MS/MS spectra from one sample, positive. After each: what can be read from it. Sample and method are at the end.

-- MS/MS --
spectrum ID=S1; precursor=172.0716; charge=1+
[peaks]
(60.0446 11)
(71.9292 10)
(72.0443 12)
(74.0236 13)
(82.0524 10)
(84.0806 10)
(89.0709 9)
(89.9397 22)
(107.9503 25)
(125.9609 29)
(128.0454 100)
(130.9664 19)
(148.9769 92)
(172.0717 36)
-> Peaks explained: 128.0454 C4H6N3O2+, 74.0236 C2H4NO2+, 72.0443 C3H6NO+, 60.0446 C2H6NO+. C6H9N3O3, seen as [M+H]+; assigned to Metronidazole, Cc1ncc([N+](=O)[O-])n1CCO. Much of the strong signal is not assigned to this ion. Observed at 1.4 min.

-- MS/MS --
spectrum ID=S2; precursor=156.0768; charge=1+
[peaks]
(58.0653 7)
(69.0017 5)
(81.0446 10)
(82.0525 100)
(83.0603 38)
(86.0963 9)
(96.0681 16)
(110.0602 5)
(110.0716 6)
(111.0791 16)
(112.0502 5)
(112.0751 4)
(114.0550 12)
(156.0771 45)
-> Fragments: 114.0550 C5H8NO2+, 83.0603 C4H7N2+, 81.0446 C4H5N2+, 58.0653 C3H8N+. Ion C6H10N3O2+, likely [M+H]+ of C6H9N3O2; structure open. Estimated probability 0.90. Observed at 2.3 min.
Candidates for C6H9N3O2 [M+H]+, with the chance of each: 21% NC(Cc1cn2n1C2)C(=O)O; 10% histidine, NC(Cc1c[nH]cn1)C(=O)O; 69% none of these

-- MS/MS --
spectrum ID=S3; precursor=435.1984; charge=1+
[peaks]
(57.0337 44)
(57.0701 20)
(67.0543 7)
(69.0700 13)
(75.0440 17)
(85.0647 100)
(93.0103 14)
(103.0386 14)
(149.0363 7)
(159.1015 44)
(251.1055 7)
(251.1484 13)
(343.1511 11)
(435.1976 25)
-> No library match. Candidate ion formulas, none certain: C16H36O11P+, score 0.60; C18H36KO9+, score 0.13. The first would be C16H35O11P as [M+H]+. Under C16H36O11P+: assigned ions: 159.1015 C8H15O3+, 85.0647 C5H9O+. Observed at 3.9 min.

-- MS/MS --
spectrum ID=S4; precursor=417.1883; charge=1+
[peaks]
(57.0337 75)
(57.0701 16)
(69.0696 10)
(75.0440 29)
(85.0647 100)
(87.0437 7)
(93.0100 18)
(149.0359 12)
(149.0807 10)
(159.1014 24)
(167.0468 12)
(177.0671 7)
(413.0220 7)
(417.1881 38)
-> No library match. Candidate ion formulas, none certain: C21H30NaO7+, score 0.53; C16H34O10P+, score 0.38. The first would be C21H30O7 as [M+Na]+. Under C21H30NaO7+: peaks explained: 159.1014 C8H15O3+, 85.0647 C5H9O+, 75.0440 C3H7O2+, 57.0337 C3H5O+. Observed at 4.4 min.

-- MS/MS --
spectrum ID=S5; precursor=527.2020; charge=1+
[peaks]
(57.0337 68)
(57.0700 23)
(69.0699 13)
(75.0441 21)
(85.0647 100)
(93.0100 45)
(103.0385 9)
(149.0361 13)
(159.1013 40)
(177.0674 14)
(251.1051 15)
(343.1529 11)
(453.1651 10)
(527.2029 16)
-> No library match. Formula: undetermined. Fragments with one fitting formula: 159.1013 C8H15O3+, 85.0647 C5H9O+, 57.0337 C3H5O+. Observed at 4.5 min.

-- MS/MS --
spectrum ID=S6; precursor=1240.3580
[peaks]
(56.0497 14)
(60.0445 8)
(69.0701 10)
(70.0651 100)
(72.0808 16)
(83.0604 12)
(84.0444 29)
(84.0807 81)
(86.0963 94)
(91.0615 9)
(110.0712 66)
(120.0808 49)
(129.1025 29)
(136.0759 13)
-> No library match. Formula: undetermined. Fragments with one fitting formula: 86.0963 C5H12N+, 84.0807 C5H10N+, 70.0651 C4H8N+. Possible markers: 86.0963 (leucine or isoleucine immonium), 84.0807 (lysine or pipecolate immonium), 70.0651 (proline immonium). Observed at 4.7 min.

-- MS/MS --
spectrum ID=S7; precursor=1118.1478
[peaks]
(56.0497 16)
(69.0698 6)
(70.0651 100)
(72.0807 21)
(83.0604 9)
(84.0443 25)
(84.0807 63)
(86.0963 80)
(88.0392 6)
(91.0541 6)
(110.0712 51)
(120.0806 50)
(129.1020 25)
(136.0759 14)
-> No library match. Formula: undetermined. Fragments with one fitting formula: 86.0963 C5H12N+, 84.0807 C5H10N+, 70.0651 C4H8N+. Possible markers: 86.0963 (leucine or isoleucine immonium), 84.0807 (lysine or pipecolate immonium), 70.0651 (proline immonium). Observed at 4.7 min.

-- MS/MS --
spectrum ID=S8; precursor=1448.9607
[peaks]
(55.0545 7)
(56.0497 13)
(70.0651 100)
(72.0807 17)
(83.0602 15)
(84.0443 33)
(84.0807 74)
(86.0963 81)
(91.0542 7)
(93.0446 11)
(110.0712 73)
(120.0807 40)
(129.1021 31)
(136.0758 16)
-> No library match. Formula: undetermined. Fragments with one fitting formula: 86.0963 C5H12N+, 84.0807 C5H10N+, 70.0651 C4H8N+. Possible markers: 86.0963 (leucine or isoleucine immonium), 84.0807 (lysine or pipecolate immonium), 70.0651 (proline immonium). Observed at 4.7 min.

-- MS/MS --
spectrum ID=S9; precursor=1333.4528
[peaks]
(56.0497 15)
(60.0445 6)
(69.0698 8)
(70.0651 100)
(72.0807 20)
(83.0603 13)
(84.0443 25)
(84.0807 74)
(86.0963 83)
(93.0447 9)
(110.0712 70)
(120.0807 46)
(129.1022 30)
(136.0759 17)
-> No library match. Formula: undetermined. Fragments with one fitting formula: 86.0963 C5H12N+, 84.0807 C5H10N+, 70.0651 C4H8N+. Possible markers: 86.0963 (leucine or isoleucine immonium), 84.0807 (lysine or pipecolate immonium), 70.0651 (proline immonium). Observed at 4.7 min.

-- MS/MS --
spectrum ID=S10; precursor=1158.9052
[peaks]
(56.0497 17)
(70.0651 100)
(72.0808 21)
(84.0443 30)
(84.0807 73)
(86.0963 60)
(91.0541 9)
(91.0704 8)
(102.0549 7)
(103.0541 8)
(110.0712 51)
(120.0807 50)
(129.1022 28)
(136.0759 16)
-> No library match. Formula: undetermined. Fragments with one fitting formula: 86.0963 C5H12N+, 84.0807 C5H10N+, 70.0651 C4H8N+. Possible markers: 86.0963 (leucine or isoleucine immonium), 84.0807 (lysine or pipecolate immonium), 70.0651 (proline immonium). Observed at 4.7 min.

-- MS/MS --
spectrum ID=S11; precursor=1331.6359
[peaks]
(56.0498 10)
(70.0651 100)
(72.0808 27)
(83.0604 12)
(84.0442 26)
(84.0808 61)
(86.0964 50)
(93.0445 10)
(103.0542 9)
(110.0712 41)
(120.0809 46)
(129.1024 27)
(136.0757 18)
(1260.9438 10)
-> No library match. Formula: undetermined. Fragments with one fitting formula: 86.0964 C5H12N+, 84.0808 C5H10N+, 70.0651 C4H8N+. Possible markers: 86.0964 (leucine or isoleucine immonium), 84.0808 (lysine or pipecolate immonium), 70.0651 (proline immonium). Observed at 4.7 min.

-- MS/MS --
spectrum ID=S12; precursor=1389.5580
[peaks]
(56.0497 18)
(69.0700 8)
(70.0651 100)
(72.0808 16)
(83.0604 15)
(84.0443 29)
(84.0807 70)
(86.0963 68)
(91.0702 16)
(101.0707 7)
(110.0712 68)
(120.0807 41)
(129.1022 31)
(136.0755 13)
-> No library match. Formula: undetermined. Fragments with one fitting formula: 86.0963 C5H12N+, 84.0807 C5H10N+, 70.0651 C4H8N+. Possible markers: 86.0963 (leucine or isoleucine immonium), 84.0807 (lysine or pipecolate immonium), 70.0651 (proline immonium). Observed at 4.7 min.

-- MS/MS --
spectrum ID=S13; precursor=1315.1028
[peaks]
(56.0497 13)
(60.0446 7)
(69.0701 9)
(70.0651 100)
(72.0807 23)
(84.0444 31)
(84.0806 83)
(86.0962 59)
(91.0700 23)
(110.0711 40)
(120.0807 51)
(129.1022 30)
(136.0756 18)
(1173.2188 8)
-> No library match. Formula: undetermined. Fragments with one fitting formula: 86.0962 C5H12N+, 84.0806 C5H10N+, 70.0651 C4H8N+. Possible markers: 86.0962 (leucine or isoleucine immonium), 84.0806 (lysine or pipecolate immonium), 70.0651 (proline immonium). Observed at 4.7 min.

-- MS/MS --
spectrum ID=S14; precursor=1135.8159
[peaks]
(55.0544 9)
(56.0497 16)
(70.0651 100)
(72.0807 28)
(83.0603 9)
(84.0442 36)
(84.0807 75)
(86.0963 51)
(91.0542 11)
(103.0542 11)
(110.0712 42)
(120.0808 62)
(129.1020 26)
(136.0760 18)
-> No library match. Formula: undetermined. Fragments with one fitting formula: 120.0808 C8H10N+, 84.0807 C5H10N+, 70.0651 C4H8N+. Possible markers: 120.0808 (phenylalanine immonium), 84.0807 (lysine or pipecolate immonium), 70.0651 (proline immonium). Observed at 4.7 min.

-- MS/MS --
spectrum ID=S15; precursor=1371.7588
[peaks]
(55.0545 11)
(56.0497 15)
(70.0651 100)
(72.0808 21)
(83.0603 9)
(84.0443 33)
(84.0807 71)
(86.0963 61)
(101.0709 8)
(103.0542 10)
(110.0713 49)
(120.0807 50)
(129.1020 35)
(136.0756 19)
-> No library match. Formula: undetermined. Fragments with one fitting formula: 86.0963 C5H12N+, 84.0807 C5H10N+, 70.0651 C4H8N+. Possible markers: 86.0963 (leucine or isoleucine immonium), 84.0807 (lysine or pipecolate immonium), 70.0651 (proline immonium). Observed at 4.8 min.

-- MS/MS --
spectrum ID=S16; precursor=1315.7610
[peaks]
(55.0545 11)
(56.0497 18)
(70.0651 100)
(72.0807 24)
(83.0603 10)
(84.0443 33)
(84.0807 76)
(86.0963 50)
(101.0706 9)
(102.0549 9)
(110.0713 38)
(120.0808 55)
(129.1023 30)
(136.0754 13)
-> Main product ions: 84.0807 C5H10N+, 70.0651 C4H8N+. Ion formula probably C62H103N14O17+. Estimated probability 0.56. Observed at 4.9 min.

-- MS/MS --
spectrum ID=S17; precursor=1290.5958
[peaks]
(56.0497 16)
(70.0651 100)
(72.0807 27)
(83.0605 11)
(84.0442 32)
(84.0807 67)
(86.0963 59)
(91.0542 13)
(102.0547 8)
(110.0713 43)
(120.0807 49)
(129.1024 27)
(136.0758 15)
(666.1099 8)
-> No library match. Formula: undetermined. Fragments with one fitting formula: 86.0963 C5H12N+, 84.0807 C5H10N+, 70.0651 C4H8N+. Possible markers: 86.0963 (leucine or isoleucine immonium), 84.0807 (lysine or pipecolate immonium), 70.0651 (proline immonium). Observed at 4.9 min.

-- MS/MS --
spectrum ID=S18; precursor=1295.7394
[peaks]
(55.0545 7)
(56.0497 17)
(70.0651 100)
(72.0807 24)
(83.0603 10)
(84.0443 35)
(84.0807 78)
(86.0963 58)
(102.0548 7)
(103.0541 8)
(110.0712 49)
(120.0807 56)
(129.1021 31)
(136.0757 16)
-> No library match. Formula: undetermined. Fragments with one fitting formula: 86.0963 C5H12N+, 84.0807 C5H10N+, 70.0651 C4H8N+. Possible markers: 86.0963 (leucine or isoleucine immonium), 84.0807 (lysine or pipecolate immonium), 70.0651 (proline immonium). Observed at 4.9 min.

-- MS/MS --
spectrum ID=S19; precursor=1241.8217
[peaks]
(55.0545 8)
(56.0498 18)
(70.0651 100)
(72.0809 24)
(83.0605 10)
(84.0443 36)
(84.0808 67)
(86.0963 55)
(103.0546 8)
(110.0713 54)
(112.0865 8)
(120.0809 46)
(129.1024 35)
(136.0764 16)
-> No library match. Formula: undetermined. Fragments with one fitting formula: 86.0963 C5H12N+, 84.0808 C5H10N+, 70.0651 C4H8N+. Possible markers: 86.0963 (leucine or isoleucine immonium), 84.0808 (lysine or pipecolate immonium), 70.0651 (proline immonium). Observed at 4.9 min.

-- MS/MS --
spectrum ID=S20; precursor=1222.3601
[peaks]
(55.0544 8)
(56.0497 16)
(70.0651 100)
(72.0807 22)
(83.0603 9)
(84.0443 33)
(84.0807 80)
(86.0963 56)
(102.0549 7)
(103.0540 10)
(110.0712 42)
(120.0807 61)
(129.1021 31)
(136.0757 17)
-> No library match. Formula: undetermined. Fragments with one fitting formula: 120.0807 C8H10N+, 84.0807 C5H10N+, 70.0651 C4H8N+. Possible markers: 120.0807 (phenylalanine immonium), 84.0807 (lysine or pipecolate immonium), 70.0651 (proline immonium). Observed at 5.0 min.

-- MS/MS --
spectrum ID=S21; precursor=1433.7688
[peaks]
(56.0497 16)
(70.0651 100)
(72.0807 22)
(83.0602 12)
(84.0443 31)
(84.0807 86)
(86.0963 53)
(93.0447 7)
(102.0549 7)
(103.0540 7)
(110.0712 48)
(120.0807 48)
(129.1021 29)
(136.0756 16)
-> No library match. Formula: undetermined. Fragments with one fitting formula: 86.0963 C5H12N+, 84.0807 C5H10N+, 70.0651 C4H8N+. Possible markers: 86.0963 (leucine or isoleucine immonium), 84.0807 (lysine or pipecolate immonium), 70.0651 (proline immonium). Observed at 5.0 min.

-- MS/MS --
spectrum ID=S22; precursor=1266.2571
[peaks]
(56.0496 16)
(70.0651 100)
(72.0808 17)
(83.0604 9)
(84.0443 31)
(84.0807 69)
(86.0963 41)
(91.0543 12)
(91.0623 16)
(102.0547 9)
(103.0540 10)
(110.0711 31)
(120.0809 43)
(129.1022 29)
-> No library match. Formula: undetermined. Fragments with one fitting formula: 120.0809 C8H10N+, 84.0807 C5H10N+, 70.0651 C4H8N+. Possible markers: 120.0809 (phenylalanine immonium), 84.0807 (lysine or pipecolate immonium), 70.0651 (proline immonium). Observed at 5.0 min.

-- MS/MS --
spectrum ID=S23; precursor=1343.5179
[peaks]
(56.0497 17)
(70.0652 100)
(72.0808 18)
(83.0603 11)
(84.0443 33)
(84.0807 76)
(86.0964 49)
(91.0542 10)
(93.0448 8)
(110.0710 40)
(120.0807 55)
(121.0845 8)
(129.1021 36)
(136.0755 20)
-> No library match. Formula: undetermined. Fragments with one fitting formula: 120.0807 C8H10N+, 84.0807 C5H10N+, 70.0652 C4H8N+. Possible markers: 120.0807 (phenylalanine immonium), 84.0807 (lysine or pipecolate immonium), 70.0652 (proline immonium). Observed at 5.0 min.

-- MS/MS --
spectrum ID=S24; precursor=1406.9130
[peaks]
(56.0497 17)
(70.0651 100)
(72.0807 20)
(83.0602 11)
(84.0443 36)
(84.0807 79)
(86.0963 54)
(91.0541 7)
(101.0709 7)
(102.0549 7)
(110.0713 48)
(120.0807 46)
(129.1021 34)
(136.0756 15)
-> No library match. Formula: undetermined. Fragments with one fitting formula: 86.0963 C5H12N+, 84.0807 C5H10N+, 70.0651 C4H8N+. Possible markers: 86.0963 (leucine or isoleucine immonium), 84.0807 (lysine or pipecolate immonium), 70.0651 (proline immonium). Observed at 5.1 min.

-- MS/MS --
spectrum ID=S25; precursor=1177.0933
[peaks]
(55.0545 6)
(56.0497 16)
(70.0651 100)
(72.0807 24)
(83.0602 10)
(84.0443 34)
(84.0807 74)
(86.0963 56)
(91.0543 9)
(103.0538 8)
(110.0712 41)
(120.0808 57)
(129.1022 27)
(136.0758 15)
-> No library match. Formula: undetermined. Fragments with one fitting formula: 120.0808 C8H10N+, 84.0807 C5H10N+, 70.0651 C4H8N+. Possible markers: 120.0808 (phenylalanine immonium), 84.0807 (lysine or pipecolate immonium), 70.0651 (proline immonium). Observed at 5.2 min.

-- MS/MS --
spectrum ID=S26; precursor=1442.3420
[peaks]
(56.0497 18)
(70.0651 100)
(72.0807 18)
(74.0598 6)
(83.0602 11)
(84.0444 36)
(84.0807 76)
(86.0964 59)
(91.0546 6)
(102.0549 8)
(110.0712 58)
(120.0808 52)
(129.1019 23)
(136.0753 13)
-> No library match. Formula: undetermined. Fragments with one fitting formula: 86.0964 C5H12N+, 84.0807 C5H10N+, 70.0651 C4H8N+. Possible markers: 86.0964 (leucine or isoleucine immonium), 84.0807 (lysine or pipecolate immonium), 70.0651 (proline immonium). Observed at 5.2 min.

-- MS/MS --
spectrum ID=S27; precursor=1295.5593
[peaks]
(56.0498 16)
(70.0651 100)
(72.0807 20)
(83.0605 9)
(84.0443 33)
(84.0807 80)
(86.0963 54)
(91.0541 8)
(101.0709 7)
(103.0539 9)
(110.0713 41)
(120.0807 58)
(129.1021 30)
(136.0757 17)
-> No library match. Formula: undetermined. Fragments with one fitting formula: 120.0807 C8H10N+, 84.0807 C5H10N+, 70.0651 C4H8N+. Possible markers: 120.0807 (phenylalanine immonium), 84.0807 (lysine or pipecolate immonium), 70.0651 (proline immonium). Observed at 5.2 min.

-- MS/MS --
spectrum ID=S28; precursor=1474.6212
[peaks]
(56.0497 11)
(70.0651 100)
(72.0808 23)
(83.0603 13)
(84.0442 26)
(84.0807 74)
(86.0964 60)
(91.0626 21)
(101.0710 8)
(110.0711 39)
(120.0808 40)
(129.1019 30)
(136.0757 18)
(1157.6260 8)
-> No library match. Formula: undetermined. Fragments with one fitting formula: 86.0964 C5H12N+, 84.0807 C5H10N+, 70.0651 C4H8N+. Possible markers: 86.0964 (leucine or isoleucine immonium), 84.0807 (lysine or pipecolate immonium), 70.0651 (proline immonium). Observed at 5.2 min.

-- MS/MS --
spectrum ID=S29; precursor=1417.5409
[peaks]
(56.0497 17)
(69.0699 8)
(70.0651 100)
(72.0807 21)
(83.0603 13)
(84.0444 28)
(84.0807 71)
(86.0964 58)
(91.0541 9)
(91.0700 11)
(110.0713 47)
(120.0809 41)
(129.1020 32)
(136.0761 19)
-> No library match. Formula: undetermined. Fragments with one fitting formula: 86.0964 C5H12N+, 84.0807 C5H10N+, 70.0651 C4H8N+. Possible markers: 86.0964 (leucine or isoleucine immonium), 84.0807 (lysine or pipecolate immonium), 70.0651 (proline immonium). Observed at 5.3 min.

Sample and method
Source: Mus musculus
Acquired on: Q Exactive
Study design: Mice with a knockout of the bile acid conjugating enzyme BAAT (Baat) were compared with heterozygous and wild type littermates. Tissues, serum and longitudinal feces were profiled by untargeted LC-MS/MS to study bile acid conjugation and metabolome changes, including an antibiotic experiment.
Material: blood serum
Extract: 70% methanol
Data set: BAAT knockout mouse metabolome
Accession: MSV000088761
